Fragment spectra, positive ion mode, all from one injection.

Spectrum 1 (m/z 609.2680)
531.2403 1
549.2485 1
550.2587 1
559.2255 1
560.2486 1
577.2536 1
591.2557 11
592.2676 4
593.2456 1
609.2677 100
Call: Tentative composition C32H42NaO10+. This scan alone may not settle the call. Confidence 0.70. Elutes at 20.7 min.
Peak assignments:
609.2677: C32H42NaO10+ (precursor)
591.2557: C32H40NaO9+ (loss of H2O)

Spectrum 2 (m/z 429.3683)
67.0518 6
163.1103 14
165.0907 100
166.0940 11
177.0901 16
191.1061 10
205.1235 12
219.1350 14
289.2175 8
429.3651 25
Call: Tentative composition C29H49O2+. This scan alone may not settle the call. Confidence 0.88. Elutes at 25.6 min.
Structure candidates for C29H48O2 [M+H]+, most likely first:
Cc1c(C)c2c(c(C)c1O)C=CC(C)(CCCC(C)CCCC(C)CCCC(C)C)O2 (0.22)
C=C(C)C(CCC(C)CCCC(C)C)CCC1(C)CCc2c(C)c(O)c(C)c(C)c2O1 (0.03)
something else (0.75)
Peak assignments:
289.2175: C19H29O2+ (loss of C10H20)
205.1235: C13H17O2+
191.1061: C12H15O2+
177.0901: C11H13O2+
165.0907: C10H13O2+
163.1103: C11H15O+

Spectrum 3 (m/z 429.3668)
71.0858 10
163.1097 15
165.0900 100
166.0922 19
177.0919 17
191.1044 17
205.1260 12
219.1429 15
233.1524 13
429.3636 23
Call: Tentative composition C29H49O2+. This scan alone may not settle the call. Confidence 0.87. Elutes at 25.6 min.
Structure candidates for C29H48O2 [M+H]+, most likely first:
Cc1c(C)c2c(c(C)c1O)C=CC(C)(CCCC(C)CCCC(C)CCCC(C)C)O2 (0.22)
C=C(C)C(CCC(C)CCCC(C)C)CCC1(C)CCc2c(C)c(O)c(C)c(C)c2O1 (0.03)
something else (0.75)
Peak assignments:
233.1524: C15H21O2+ (loss of C14H28)
191.1044: C12H15O2+
177.0919: C11H13O2+
165.0900: C10H13O2+
163.1097: C11H15O+
71.0858: C5H11+

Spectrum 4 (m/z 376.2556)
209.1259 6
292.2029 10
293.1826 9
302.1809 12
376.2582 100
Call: Tentative composition C21H34N3O3+. This scan alone may not settle the call. Confidence 0.73. Elutes at 23.9 min.
Peak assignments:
376.2582: C21H34N3O3+ (precursor)
293.1826: C16H25N2O3+ (loss of C5H9N)
209.1259: C11H17N2O2+ (loss of C10H17NO)

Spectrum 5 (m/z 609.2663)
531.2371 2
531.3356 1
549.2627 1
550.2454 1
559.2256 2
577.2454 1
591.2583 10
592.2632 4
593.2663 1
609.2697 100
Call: Tentative composition C32H42NaO10+. This scan alone may not settle the call. Confidence 0.73. Elutes at 20.7 min.
Peak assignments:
609.2697: C32H42NaO10+ (precursor)
591.2583: C32H40NaO9+ (loss of H2O)
577.2454: C31H38NaO9+ (loss of CH4O)

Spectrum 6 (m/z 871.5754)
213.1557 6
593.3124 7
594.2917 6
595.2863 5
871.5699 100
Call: Tentative composition C55H75N4O5+. Confidence 0.53. Elutes at 25.8 min.
Structure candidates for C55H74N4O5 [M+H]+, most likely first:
C=Cc1c2[nH]c(c1C)C=C1NC(=C3c4[nH]c(c(C)c4C(=O)C3C(=O)OC)C=c3[nH]c(c(C)c3CC)=C2)C(CCC(=O)OCC=C(C)CCC=C(C)CCCC(C)CCCC(C)C)C1C (0.33)
C=Cc1c2[nH]c(c1C)C=C1NC(=C(CCC(=O)OCC=C(C)CCCC(C)=CCCC(C)CCCC(C)C)C1C)C1=C3NC(C=c4[nH]c(c(C)c4CC)=C2)C(C)=C3C(=O)C1C(=O)OC (0.07)
C=Cc1c2[nH]c(c1C)C=C1NC(=C3c4[nH]c(c(C)c4C(=O)C3C(=O)OC)C=c3[nH]c(c(C)c3CC)=C2)C(CCC(=O)OCC=C(C)CCCC(C)=CCCC(C)CCCC(C)C)C1C (0.05)
something else (0.55)
Peak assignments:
871.5699: C55H75N4O5+ (precursor)
595.2863: C35H39N4O5+
594.2917: C36H40N3O5+
593.3124: C36H41N4O4+

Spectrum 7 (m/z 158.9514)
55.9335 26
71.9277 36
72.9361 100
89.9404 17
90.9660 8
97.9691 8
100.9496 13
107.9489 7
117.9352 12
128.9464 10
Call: Likely inorganic or metal-containing ion. Confidence 0.80. Elutes at 27.7 min.

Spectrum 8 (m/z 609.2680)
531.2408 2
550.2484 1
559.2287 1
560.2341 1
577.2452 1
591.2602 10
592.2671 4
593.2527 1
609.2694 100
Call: Tentative composition C32H42NaO10+. This scan alone may not settle the call. Confidence 0.72. Elutes at 20.7 min.
Peak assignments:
609.2694: C32H42NaO10+ (precursor)
591.2602: C32H40NaO9+ (loss of H2O)
577.2452: C31H38NaO9+ (loss of CH4O)

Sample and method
Species: Eremophila cuneifolia
Mass spectrometer: micrOTOF-Q II
Study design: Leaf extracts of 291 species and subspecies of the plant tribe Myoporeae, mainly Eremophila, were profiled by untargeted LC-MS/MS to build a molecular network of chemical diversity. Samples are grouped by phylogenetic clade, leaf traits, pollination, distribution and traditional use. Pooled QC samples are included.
Material: leaf extract
Phylogenetic clade: h11
Setting: eremean
Study: Plant tribe Myoporeae: 291 species and subspecies
